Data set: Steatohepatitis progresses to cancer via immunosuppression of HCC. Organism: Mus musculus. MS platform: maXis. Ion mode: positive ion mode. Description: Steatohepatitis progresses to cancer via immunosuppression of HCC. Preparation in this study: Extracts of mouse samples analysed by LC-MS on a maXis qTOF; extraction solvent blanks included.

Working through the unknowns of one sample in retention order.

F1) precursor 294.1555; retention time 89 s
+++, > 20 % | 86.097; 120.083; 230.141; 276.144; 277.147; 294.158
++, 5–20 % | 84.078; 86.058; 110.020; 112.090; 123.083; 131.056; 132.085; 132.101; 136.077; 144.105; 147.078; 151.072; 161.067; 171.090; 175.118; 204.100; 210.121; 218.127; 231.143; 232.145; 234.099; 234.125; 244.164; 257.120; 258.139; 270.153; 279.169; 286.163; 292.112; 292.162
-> Ion C12H24NO7+, likely [M+H]+ of C12H23NO7; structure open. A better scan would help confirm this. Estimated probability 0.77.
Candidates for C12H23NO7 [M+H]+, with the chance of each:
  CC(C)CC(NC(C=O)C(O)C(O)C(O)CO)C(=O)O (8%)
  CC(C)CC(NCC(=O)C(O)C(O)C(O)CO)C(=O)O (3%)
  other (89%)
Fragment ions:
  86.097 C5H12N+
  120.083 C8H10N+ (loss of C4H14O7)
  132.101 C6H14NO2+ (loss of C6H10O5)
  136.077 C8H10NO+ (loss of C4H14O6)
  230.141 C11H20NO4+ (loss of CH2O2 + H2O)
  234.099 C9H16NO6+ (loss of C3H8O)
  276.144 C12H22NO6+ (loss of H2O)
  294.158 C12H24NO7+ precursor

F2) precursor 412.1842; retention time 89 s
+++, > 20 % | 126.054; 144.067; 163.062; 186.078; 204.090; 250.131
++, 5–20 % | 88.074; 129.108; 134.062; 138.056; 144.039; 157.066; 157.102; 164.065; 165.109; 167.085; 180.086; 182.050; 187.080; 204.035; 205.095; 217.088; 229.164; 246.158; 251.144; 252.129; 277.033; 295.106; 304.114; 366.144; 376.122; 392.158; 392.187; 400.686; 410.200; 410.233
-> Ion formula probably C16H30NO11+. Estimated probability 0.58.
Candidates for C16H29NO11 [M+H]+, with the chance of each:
  CCOC1OC(CO)C(O)C(OC2OC(CO)C(O)C(O)C2NC(C)=O)C1O (19%)
  COC1OC(CO)C(OC2OC(CO)C(O)C(O)C2OC)C(O)C1NC(C)=O (5%)
  other (76%)
Fragment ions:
  88.074 C4H10NO+
  126.054 C6H8NO2+
  134.062 C8H8NO+
  138.056 C7H8NO2+
  144.067 C6H10NO3+
  157.066 C11H9O+
  157.102 C12H13+
  163.062 C6H11O5+
  167.085 C13H11+
  180.086 C6H14NO5+
  186.078 C8H12NO4+
  204.035 C3H10NO9+
  204.090 C8H14NO5+
  217.088 C13H13O3+ (loss of C3H17NO8)
  250.131 C10H20NO6+ (loss of C6H10O5)
  366.144 C14H24NO10+ (loss of C2H6O)

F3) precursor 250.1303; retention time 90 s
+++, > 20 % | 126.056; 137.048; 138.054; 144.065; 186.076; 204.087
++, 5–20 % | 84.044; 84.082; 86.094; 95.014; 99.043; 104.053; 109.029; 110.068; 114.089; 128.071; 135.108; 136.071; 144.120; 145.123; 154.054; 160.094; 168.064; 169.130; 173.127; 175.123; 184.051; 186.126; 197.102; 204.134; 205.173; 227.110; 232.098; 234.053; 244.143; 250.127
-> Tentatively CCOC1OC(CO)C(O)C(O)C1NC(C)=O (C10H19NO6, [M+H]+). Likely class: Organooxygen compounds. Estimated probability 0.57.
Candidates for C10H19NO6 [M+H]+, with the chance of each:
  CCOC1OC(CO)C(O)C(O)C1NC(C)=O (57%)
  other (43%)
Fragment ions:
  84.044 C4H6NO+ (loss of C6H14O5)
  84.082 C5H10N+ (loss of C5H10O6)
  95.014 C5H3O2+ (loss of C5H17NO4)
  99.043 C5H7O2+ (loss of C5H13NO4)
  109.029 C6H5O2+ (loss of C4H15NO4)
  126.056 C6H8NO2+ (loss of C4H12O4)
  128.071 C6H10NO2+ (loss of C4H10O4)
  138.054 C7H8NO2+ (loss of C3H12O4)
  144.065 C6H10NO3+ (loss of C4H10O3)
  145.123 C8H17O2+ (loss of C2H3NO4)
  186.076 C8H12NO4+ (loss of C2H8O2)
  197.102 C7H17O6+ (loss of C3H3N)
  204.087 C8H14NO5+ (loss of C2H6O)

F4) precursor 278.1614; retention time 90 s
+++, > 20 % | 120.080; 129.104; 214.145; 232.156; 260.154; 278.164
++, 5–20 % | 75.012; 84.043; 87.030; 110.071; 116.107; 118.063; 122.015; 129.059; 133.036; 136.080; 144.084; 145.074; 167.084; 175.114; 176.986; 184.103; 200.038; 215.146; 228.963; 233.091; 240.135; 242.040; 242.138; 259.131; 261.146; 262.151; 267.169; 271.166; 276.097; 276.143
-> Composition C12H24NO6+; not identified further. A better scan would help confirm this.

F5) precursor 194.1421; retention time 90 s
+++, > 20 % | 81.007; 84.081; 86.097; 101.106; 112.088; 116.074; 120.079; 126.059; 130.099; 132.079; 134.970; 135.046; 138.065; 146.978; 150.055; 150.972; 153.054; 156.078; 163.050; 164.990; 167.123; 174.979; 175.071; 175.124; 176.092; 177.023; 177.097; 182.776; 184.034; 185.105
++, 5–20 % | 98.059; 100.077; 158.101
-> By mass alone: 101.106 C5H13N2+, 86.097 C5H12N+. Often a marker: 86.097 (leucine or isoleucine immonium); isomers are possible.

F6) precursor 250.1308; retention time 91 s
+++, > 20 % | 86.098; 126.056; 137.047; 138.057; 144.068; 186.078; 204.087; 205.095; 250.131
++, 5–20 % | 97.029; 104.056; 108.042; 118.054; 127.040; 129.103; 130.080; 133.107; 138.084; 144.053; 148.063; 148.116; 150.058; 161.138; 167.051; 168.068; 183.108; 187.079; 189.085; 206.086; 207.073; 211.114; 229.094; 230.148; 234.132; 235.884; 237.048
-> Tentatively CCOC1OC(CO)C(O)C(O)C1NC(C)=O (C10H19NO6, [M+H]+). Likely class: Organooxygen compounds. Estimated probability 0.55.
Candidates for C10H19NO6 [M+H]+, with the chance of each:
  CCOC1OC(CO)C(O)C(O)C1NC(C)=O (55%)
  other (45%)
Fragment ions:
  86.098 C5H12N+ (loss of C5H8O6)
  97.029 C5H5O2+ (loss of C5H15NO4)
  126.056 C6H8NO2+ (loss of C4H12O4)
  127.040 C6H7O3+ (loss of C4H13NO3)
  138.057 C7H8NO2+ (loss of C3H12O4)
  144.068 C6H10NO3+ (loss of C4H10O3)
  148.063 C5H10NO4+ (loss of C5H10O2)
  168.068 C8H10NO3+ (loss of C2H10O3)
  186.078 C8H12NO4+ (loss of C2H8O2)
  204.087 C8H14NO5+ (loss of C2H6O)
  250.131 C10H20NO6+ precursor

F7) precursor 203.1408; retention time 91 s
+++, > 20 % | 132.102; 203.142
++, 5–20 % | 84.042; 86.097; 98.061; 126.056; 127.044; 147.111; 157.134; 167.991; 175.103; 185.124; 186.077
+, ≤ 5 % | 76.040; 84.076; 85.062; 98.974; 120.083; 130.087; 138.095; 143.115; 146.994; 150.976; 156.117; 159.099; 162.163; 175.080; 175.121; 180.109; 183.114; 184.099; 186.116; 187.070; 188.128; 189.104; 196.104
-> Ion C9H19N2O3+, likely [M+H]+ of C9H18N2O3; structure open.

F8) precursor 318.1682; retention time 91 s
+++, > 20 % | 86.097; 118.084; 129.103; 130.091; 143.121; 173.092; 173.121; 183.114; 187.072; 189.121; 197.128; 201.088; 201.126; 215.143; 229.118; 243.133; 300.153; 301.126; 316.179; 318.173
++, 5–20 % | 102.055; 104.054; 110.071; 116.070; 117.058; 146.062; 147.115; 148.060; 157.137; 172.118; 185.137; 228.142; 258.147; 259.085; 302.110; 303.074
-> Mass differences fit C2H4O2 to 258.147. By mass alone: 116.070 C5H10NO2+, 102.055 C4H8NO2+, 86.097 C5H12N+. Often a marker: 86.097 (leucine or isoleucine immonium); isomers are possible.

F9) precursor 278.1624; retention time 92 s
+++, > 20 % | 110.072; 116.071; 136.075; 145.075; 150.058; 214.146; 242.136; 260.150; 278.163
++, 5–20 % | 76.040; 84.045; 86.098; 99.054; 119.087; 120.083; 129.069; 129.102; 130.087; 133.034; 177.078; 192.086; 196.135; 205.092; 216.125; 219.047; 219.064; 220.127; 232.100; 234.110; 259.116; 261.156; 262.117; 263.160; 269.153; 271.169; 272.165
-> Ion C12H24NO6+, likely [M+H]+ of C12H23NO6; structure open. A better scan would help confirm this. Estimated probability 0.91.
Fragment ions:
  76.040 C2H6NO2+
  84.045 C4H6NO+ (loss of C8H18O5)
  86.098 C5H12N+ (loss of C7H12O6)
  116.071 C5H10NO2+ (loss of C7H14O4)
  119.087 C9H11+ (loss of C3H13NO6)
  120.083 C8H10N+ (loss of C4H14O6)
  129.069 C10H9+ (loss of C2H15NO6)
  130.087 C6H12NO2+ (loss of C6H12O4)
  136.075 C8H10NO+ (loss of C4H14O5)
  177.078 C7H13O5+ (loss of C5H11NO)
  192.086 C7H14NO5+ (loss of C5H10O)
  196.135 C11H18NO2+ (loss of CH6O4)
  214.146 C11H20NO3+ (loss of CH2O2 + H2O)
  216.125 C10H18NO4+ (loss of C2H6O2)
  260.150 C12H22NO5+ (loss of H2O)
  278.163 C12H24NO6+ precursor

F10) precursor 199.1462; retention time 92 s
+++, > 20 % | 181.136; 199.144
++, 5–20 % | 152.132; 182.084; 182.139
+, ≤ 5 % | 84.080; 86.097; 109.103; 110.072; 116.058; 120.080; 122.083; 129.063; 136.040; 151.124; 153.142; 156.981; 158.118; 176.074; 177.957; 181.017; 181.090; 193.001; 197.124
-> Ion formula probably C10H19N2O2+. Estimated probability 0.85.
Fragment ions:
  120.080 C8H10N+ (loss of C2H9NO2)
  181.136 C10H17N2O+ (loss of H2O)
  199.144 C10H19N2O2+ precursor

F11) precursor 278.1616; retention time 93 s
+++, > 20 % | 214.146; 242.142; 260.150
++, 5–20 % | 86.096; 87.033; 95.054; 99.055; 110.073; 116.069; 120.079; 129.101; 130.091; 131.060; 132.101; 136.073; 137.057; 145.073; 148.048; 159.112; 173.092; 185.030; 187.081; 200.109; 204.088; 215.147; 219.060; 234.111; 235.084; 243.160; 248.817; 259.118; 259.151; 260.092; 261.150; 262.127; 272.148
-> Ion C12H24NO6+, likely [M+H]+ of C12H23NO6; structure open. A better scan would help confirm this. Estimated probability 0.92.
Fragment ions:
  86.096 C5H12N+ (loss of C7H12O6)
  132.101 C6H14NO2+ (loss of C6H10O4)
  204.088 C8H14NO5+ (loss of C4H10O)
  214.146 C11H20NO3+ (loss of CH2O2 + H2O)
  242.142 C12H20NO4+ (loss of 2 H2O)
  260.150 C12H22NO5+ (loss of H2O)
  262.127 C11H20NO6+ (loss of CH4)

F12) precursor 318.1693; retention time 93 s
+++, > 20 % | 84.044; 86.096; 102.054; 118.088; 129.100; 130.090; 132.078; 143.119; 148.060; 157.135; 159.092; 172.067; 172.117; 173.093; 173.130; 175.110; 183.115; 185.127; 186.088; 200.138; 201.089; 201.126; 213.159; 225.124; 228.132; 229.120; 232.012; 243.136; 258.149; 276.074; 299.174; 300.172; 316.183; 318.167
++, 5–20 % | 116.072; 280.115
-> Ion C13H24N3O6+, likely [M+H]+ of C13H23N3O6; structure open. A better scan would help confirm this. Estimated probability 0.89.
Fragment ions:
  84.044 C4H6NO+
  86.096 C5H12N+
  102.054 C4H8NO2+
  116.072 C5H10NO2+
  118.088 C5H12NO2+
  132.078 C4H10N3O2+ (loss of C9H14O4)
  143.119 C7H15N2O+ (loss of C6H9NO5)
  148.060 C5H10NO4+ (loss of C8H14N2O2)
  157.135 C8H17N2O+ (loss of C5H7NO5)
  159.092 C10H11N2+ (loss of C3H13NO6)
  173.093 C7H13N2O3+ (loss of C6H11NO3)
  173.130 C8H17N2O2+ (loss of C5H7NO4)
  175.110 C7H15N2O3+ (loss of C6H9NO3)
  183.115 C9H15N2O2+ (loss of C4H9NO4)
  186.088 C7H12N3O3+ (loss of C6H12O3)
  201.089 C8H13N2O4+ (loss of C5H11NO2)
  213.159 C11H21N2O2+ (loss of C2H3NO4)
  225.124 C11H17N2O3+ (loss of C2H7NO3)
  229.120 C10H17N2O4+ (loss of C3H7NO2)
  243.136 C11H19N2O4+ (loss of C2H5NO2)
  258.149 C11H20N3O4+ (loss of C2H4O2)
  318.167 C13H24N3O6+ precursor

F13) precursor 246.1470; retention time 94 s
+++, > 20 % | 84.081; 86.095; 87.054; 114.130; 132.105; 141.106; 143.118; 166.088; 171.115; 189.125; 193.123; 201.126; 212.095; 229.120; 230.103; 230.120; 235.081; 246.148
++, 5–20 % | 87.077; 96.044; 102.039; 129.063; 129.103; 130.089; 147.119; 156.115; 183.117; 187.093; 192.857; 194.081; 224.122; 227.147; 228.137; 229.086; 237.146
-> Ion C10H20N3O4+, likely [M+H]+ of C10H19N3O4; structure open. Likely class: Carboxylic acids and derivatives. Estimated probability 0.82.
Candidates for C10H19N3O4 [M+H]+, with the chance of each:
  Gly-Leu-Gly, CC(C)CC(NC(=O)CN)C(=O)NCC(=O)O (21%)
  other (79%)
Fragment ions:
  84.081 C5H10N+ (loss of C5H10N2O4)
  86.095 C5H12N+ (loss of C5H8N2O4)
  87.054 C3H7N2O+ (loss of C7H13NO3)
  96.044 C5H6NO+ (loss of C5H14N2O3)
  114.130 C7H16N+ (loss of C3H4N2O4)
  129.103 C6H13N2O+ (loss of C4H7NO3)
  130.089 C6H12NO2+ (loss of C4H8N2O2)
  143.118 C7H15N2O+ (loss of C3H5NO3)
  156.115 C7H14N3O+ (loss of C3H6O3)
  166.088 C9H12NO2+ (loss of CH8N2O2)
  171.115 C8H15N2O2+ (loss of C2H5NO2)
  189.125 C8H17N2O3+ (loss of C2H3NO)
  201.126 C9H17N2O3+ (loss of CH3NO)
  228.137 C10H18N3O3+ (loss of H2O)
  229.120 C10H17N2O4+ (loss of NH3)
  246.148 C10H20N3O4+ precursor

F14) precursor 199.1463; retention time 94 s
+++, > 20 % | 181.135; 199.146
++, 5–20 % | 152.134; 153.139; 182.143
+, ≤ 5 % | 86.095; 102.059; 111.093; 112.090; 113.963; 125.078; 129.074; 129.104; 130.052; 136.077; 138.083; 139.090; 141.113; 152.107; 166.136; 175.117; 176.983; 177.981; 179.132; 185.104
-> Ion formula probably C10H19N2O2+. Estimated probability 0.85.
Fragment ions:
  136.077 C8H10NO+ (loss of C2H9NO)
  153.139 C9H17N2+ (loss of CH2O2)
  181.135 C10H17N2O+ (loss of H2O)
  199.146 C10H19N2O2+ precursor

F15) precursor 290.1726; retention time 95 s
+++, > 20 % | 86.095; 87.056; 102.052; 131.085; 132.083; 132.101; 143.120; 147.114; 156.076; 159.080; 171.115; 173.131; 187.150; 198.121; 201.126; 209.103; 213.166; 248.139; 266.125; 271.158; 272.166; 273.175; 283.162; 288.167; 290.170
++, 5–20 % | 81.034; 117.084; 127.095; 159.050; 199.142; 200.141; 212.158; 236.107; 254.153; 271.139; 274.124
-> Ion formula probably C12H24N3O5+. Estimated probability 0.66.
Candidates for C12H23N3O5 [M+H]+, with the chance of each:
  Ser-Ala-Ile, CCC(C)C(NC(=O)C(C)NC(=O)C(N)CO)C(=O)O (14%)
  Leu-Gly-Thr, CC(C)CC(N)C(=O)NCC(=O)NC(C(=O)O)C(C)O (12%)
  Gly-Ile-Thr, CCC(C)C(NC(=O)CN)C(=O)NC(C(=O)O)C(C)O (8%)
  Ile-Gly-Thr, CCC(C)C(N)C(=O)NCC(=O)NC(C(=O)O)C(C)O (4%)
  Thr-Gly-Ile, CCC(C)C(NC(=O)CNC(=O)C(N)C(C)O)C(=O)O (3%)
  other (59%)
Fragment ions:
  81.034 C5H5O+
  86.095 C5H12N+
  87.056 C3H7N2O+
  131.085 C10H11+ (loss of C2H13N3O5)
  132.083 C9H10N+ (loss of C3H14N2O5)
  132.101 C6H14NO2+ (loss of C6H10N2O3)
  143.120 C7H15N2O+ (loss of C5H9NO4)
  147.114 C6H15N2O2+ (loss of C6H9NO3)
  156.076 C6H10N3O2+ (loss of C6H14O3)
  171.115 C8H15N2O2+ (loss of C4H9NO3)
  173.131 C8H17N2O2+ (loss of C4H7NO3)
  200.141 C9H18N3O2+ (loss of C3H6O3)
  201.126 C9H17N2O3+ (loss of C3H7NO2)
  254.153 C12H20N3O3+ (loss of 2 H2O)
  290.170 C12H24N3O5+ precursor

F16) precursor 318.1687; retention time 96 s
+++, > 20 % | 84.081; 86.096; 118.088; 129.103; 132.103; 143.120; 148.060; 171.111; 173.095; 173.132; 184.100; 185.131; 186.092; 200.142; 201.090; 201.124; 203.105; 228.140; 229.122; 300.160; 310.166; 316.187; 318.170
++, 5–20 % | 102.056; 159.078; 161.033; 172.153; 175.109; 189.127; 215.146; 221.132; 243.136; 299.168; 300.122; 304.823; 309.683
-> Ion C13H24N3O6+, likely [M+H]+ of C13H23N3O6; structure open. A better scan would help confirm this. Estimated probability 0.89.
Fragment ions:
  84.081 C5H10N+
  86.096 C5H12N+
  102.056 C4H8NO2+
  118.088 C5H12NO2+
  129.103 C6H13N2O+ (loss of C7H11NO5)
  132.103 C6H14NO2+ (loss of C7H10N2O4)
  143.120 C7H15N2O+ (loss of C6H9NO5)
  148.060 C5H10NO4+ (loss of C8H14N2O2)
  159.078 C6H11N2O3+ (loss of C7H13NO3)
  175.109 C7H15N2O3+ (loss of C6H9NO3)
  185.131 C9H17N2O2+ (loss of C4H7NO4)
  186.092 C12H12NO+ (loss of CH12N2O5)
  200.142 C9H18N3O2+ (loss of C4H6O4)
  201.124 C9H17N2O3+ (loss of C4H7NO3)
  203.105 C8H15N2O4+ (loss of C5H9NO2)
  221.132 C12H17N2O2+ (loss of CH7NO4)
  243.136 C11H19N2O4+ (loss of C2H5NO2)
  300.160 C13H22N3O5+ (loss of H2O)
  318.170 C13H24N3O6+ precursor
